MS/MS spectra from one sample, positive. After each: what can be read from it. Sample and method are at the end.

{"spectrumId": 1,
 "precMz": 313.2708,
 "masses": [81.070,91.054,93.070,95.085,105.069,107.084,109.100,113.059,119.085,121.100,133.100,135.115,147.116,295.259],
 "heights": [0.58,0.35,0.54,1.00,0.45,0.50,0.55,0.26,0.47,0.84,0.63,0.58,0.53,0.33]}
Mass differences fit H2O to 295.259. Best ion formula, uncertain: C19H37O3+. This ion alone may not settle the call. (p = 0.80). Retention time: 7.3 min.

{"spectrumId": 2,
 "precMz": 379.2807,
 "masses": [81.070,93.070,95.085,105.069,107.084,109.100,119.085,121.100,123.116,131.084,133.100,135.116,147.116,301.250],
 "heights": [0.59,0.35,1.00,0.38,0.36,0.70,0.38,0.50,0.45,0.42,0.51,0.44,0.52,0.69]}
C23H39O4+; most likely C23H38O4 as [M+H]+. No structure assigned. This scan alone may not settle the call. (p = 0.77). Retention time: 7.1 min.
Chance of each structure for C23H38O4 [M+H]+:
  Persenone A, CCCCCC=CCC=CCCCCCC=CC(=O)CC(O)COC(C)=O: 16%
  other: 84%

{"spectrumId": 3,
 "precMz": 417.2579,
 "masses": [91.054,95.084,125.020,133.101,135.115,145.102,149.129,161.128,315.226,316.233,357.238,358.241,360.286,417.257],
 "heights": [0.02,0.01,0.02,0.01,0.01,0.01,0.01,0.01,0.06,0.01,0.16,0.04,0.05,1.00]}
Mass differences fit C2H4O2 to 357.238. Best ion formula, uncertain: C23H38NaO5+. This scan alone may not settle the call. (p = 0.77). Retention time: 6.9 min.

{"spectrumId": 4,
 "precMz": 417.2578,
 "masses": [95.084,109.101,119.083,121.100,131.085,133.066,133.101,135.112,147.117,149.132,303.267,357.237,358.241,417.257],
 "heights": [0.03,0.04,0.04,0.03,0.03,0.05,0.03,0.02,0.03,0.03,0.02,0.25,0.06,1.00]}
Mass differences fit C2H4O2 to 357.237. Best ion formula, uncertain: C23H38NaO5+. This scan alone may not settle the call. (p = 0.85). Retention time: 6.9 min.

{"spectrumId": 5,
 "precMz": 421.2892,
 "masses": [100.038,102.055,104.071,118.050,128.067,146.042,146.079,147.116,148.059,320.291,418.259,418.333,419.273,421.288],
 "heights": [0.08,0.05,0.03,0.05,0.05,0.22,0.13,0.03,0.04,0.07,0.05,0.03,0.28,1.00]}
Fragments with one fitting formula: 104.071 C4H10NO2+, 102.055 C4H8NO2+. No confident formula. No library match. Retention time: 6.9 min.

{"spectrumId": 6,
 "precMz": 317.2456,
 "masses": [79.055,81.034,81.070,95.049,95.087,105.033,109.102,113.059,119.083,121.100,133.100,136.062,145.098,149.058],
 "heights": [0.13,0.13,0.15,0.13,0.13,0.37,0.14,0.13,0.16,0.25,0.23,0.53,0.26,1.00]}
Main product ions: 149.058 C9H9O2+, 121.100 C9H13+, 105.033 C7H5O+. Best ion formula, uncertain: C21H33O2+. (p = 0.77). Retention time: 6.5 min.

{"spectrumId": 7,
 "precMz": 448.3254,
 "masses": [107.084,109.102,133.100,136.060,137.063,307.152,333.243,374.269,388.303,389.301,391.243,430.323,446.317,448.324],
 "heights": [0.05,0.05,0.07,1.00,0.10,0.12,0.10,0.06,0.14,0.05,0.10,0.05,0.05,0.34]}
Mass differences fit C2H4O2 to 388.303. Candidate ion formulas, none certain: C23H46NO7+, score 0.42. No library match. Retention time: 6.6 min.

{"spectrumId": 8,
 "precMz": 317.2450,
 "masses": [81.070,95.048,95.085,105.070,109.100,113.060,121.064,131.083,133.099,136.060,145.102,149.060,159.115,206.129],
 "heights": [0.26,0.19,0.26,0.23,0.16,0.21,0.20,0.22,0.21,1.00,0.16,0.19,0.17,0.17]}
Best ion formula, uncertain: C21H33O2+. This scan alone may not settle the call. (p = 0.75). Retention time: 6.5 min.

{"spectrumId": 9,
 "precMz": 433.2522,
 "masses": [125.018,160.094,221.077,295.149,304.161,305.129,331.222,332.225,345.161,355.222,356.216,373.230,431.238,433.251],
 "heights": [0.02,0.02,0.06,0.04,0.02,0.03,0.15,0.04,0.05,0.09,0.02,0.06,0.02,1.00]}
Mass differences fit C2H4O2 to 373.230. C23H38NaO6+; most likely C23H38O6 as [M+Na]+. No structure assigned. This scan alone may not settle the call. (p = 0.90). Retention time: 7.1 min.

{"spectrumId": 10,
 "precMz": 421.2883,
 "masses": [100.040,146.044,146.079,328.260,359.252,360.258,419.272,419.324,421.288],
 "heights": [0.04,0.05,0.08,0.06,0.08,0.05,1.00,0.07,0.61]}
Fragments with one fitting formula: 146.079 C6H12NO3+. Candidate ion formulas, none certain: C20H41N2O7+, score 0.09. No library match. Retention time: 7.1 min.

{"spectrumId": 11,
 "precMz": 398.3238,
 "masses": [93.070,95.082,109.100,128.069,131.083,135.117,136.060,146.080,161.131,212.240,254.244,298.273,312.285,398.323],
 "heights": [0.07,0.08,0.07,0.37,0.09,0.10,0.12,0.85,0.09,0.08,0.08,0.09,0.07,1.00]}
Peaks explained: 146.080 C6H12NO3+, 136.060 C4H10NO4+, 135.117 C10H15+, 128.069 C6H10NO2+. Best ion formula, uncertain: C23H44NO4+. (p = 0.51). Retention time: 6.5 min.

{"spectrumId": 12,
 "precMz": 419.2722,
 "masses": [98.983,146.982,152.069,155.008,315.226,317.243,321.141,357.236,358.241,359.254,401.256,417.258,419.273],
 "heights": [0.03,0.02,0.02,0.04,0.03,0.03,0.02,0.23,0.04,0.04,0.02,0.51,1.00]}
Best ion formula, uncertain: C23H38NaO5+. The selected precursor is its M+2 isotope peak. (p = 0.51). Retention time: 7.3 min.

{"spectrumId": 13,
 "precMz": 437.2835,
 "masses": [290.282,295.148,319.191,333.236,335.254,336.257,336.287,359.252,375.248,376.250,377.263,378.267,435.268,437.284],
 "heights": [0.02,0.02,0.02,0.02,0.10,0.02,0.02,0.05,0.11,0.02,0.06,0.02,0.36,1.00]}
Mass differences fit C2H4O2 to 377.263. Best ion formula, uncertain: C23H42NaO6+. Retention time: 6.5 min.

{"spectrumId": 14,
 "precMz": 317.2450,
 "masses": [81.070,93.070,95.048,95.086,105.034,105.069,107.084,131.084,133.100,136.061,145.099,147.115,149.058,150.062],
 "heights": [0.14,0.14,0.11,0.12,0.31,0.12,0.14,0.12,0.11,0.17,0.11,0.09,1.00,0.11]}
Best ion formula, uncertain: C21H33O2+. This scan alone may not settle the call. (p = 0.75). Retention time: 6.5 min.

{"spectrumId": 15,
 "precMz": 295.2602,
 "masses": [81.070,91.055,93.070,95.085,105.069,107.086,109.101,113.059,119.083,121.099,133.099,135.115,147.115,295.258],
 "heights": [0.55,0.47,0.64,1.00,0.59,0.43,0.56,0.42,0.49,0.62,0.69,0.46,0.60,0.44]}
Peaks explained: 147.115 C11H15+, 95.085 C7H11+, 93.070 C7H9+. Best ion formula, uncertain: C19H35O2+. (p = 0.84). Retention time: 7.3 min.

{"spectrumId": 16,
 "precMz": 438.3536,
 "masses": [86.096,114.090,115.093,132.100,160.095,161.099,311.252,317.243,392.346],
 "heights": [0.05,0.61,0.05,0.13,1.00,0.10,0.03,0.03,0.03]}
C26H48NO4+; most likely C26H47NO4 as [M+H]+. No structure assigned. Likely class: Carboxylic acids and derivatives. (p = 0.86). Retention time: 7.4 min.

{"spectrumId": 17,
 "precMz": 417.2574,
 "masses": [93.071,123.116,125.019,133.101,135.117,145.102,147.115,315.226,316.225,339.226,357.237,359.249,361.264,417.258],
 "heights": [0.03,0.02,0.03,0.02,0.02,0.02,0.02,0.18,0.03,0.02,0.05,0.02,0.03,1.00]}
Mass differences fit C2H4O2 to 357.237. Fragments with one fitting formula: 93.071 C7H9+. No confident formula. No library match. Retention time: 7.0 min.

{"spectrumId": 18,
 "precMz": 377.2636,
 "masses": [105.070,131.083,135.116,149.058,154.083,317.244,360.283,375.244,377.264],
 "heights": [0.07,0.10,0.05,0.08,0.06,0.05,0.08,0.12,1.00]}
Mass differences fit C2H4O2 to 317.244. Main product ions: 149.058 C7H10NaO2+, 135.116 C10H15+, 105.070 C8H9+. Best ion formula, uncertain: C21H38NaO4+. (p = 0.63). Retention time: 6.5 min.

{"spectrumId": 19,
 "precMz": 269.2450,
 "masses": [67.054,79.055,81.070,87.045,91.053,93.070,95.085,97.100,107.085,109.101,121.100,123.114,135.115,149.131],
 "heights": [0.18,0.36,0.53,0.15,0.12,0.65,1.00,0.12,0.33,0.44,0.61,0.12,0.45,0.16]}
Best ion formula, uncertain: C17H33O2+. This scan alone may not settle the call. (p = 0.88). Retention time: 7.0 min.

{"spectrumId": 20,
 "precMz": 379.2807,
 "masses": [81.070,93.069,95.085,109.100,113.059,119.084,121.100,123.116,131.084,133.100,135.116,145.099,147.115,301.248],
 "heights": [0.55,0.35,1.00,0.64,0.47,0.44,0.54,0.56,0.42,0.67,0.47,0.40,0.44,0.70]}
C23H39O4+; most likely C23H38O4 as [M+H]+. No structure assigned. (p = 0.82). Retention time: 7.2 min.
Chance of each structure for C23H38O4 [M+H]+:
  Persenone A, CCCCCC=CCC=CCCCCCC=CC(=O)CC(O)COC(C)=O: 18%
  other: 82%

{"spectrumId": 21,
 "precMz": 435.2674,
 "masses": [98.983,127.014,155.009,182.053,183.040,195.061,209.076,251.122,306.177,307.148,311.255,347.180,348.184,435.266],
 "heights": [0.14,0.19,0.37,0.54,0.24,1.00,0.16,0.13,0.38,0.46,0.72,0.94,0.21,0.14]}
Best ion formula, uncertain: C23H40NaO6+. This scan alone may not settle the call. (p = 0.72). Retention time: 7.3 min.

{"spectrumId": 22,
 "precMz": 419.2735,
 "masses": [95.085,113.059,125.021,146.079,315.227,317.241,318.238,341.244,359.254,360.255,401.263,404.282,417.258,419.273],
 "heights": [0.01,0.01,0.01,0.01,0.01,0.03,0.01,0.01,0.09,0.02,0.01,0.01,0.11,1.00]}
Mass differences fit C2H4O2 to 359.254. Composition C23H40NaO5+; not identified further. This scan alone may not settle the call. Retention time: 7.1 min.

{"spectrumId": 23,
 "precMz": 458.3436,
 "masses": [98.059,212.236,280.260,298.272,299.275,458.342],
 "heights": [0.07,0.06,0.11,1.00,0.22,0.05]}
Candidate ion formulas, none certain: C25H48NO6+, score 0.37; C25H49NO4P+, score 0.08. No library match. Retention time: 6.5 min.

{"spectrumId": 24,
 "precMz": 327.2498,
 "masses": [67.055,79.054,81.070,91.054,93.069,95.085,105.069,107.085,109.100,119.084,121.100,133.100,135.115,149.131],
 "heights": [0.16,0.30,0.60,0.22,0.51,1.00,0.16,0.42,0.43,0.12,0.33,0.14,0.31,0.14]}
C19H35O4+; most likely C19H34O4 as [M+H]+. No structure assigned. Likely class: Fatty Acyls. This scan alone may not settle the call. (p = 0.70). Retention time: 7.0 min.
Chance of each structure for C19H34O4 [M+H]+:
  Avocadyne Acetate, C#CCCCCCCCCCCCC(O)CC(O)COC(C)=O: 27%
  1,2-dihydroxyheptadec-16-yn-4-yl acetate, C#CCCCCCCCCCCCC(CC(O)CO)OC(C)=O: 4%
  other: 69%

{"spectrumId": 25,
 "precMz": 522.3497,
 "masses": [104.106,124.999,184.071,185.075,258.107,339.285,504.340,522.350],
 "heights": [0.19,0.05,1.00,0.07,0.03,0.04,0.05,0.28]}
Composition C26H53NO7P+; not identified further. Likely class: Glycerophospholipids. This scan alone may not settle the call. (p = 0.96). Retention time: 7.2 min.

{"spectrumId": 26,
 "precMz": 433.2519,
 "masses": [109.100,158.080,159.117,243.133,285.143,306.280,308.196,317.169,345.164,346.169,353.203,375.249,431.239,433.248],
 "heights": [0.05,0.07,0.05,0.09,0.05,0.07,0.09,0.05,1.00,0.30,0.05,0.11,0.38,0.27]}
C23H38NaO6+; most likely C23H38O6 as [M+Na]+. No structure assigned. This scan alone may not settle the call. (p = 0.82). Retention time: 7.1 min.

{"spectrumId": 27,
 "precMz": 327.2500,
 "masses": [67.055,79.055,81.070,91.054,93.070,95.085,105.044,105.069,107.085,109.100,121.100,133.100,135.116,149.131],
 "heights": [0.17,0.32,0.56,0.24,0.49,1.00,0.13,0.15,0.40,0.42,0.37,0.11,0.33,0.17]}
Best ion formula, uncertain: C19H35O4+. Likely class: Fatty Acyls. This scan alone may not settle the call. (p = 0.90). Retention time: 6.8 min.
Chance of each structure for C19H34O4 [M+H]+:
  Avocadyne Acetate, C#CCCCCCCCCCCCC(O)CC(O)COC(C)=O: 27%
  1,2-dihydroxyheptadec-16-yn-4-yl acetate, C#CCCCCCCCCCCCC(CC(O)CO)OC(C)=O: 4%
  other: 69%

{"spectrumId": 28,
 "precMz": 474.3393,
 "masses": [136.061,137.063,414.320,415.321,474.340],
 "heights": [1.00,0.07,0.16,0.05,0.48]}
Mass differences fit C2H4O2 to 414.320. Main product ions: 414.320 C24H40N5O+, 136.061 C5H6N5+. Best ion formula, uncertain: C26H44N5O3+. Likely class: Imidazopyrimidines. (p = 0.58). Retention time: 6.8 min.

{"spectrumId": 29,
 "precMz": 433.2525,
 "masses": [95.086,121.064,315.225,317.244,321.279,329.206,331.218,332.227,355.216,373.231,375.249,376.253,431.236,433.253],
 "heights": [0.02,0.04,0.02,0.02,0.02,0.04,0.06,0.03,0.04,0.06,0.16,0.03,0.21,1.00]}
Mass differences fit C2H4O2 to 373.231. Best ion formula, uncertain: C23H38NaO6+. This scan alone may not settle the call. Retention time: 6.8 min.

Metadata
Source given for the study: food metagenome
Acquired on: maXis
Material: avocado
Method: dilution 1x
Study: GFOP - subsets - Qemistree
Tags: food, global foodomics
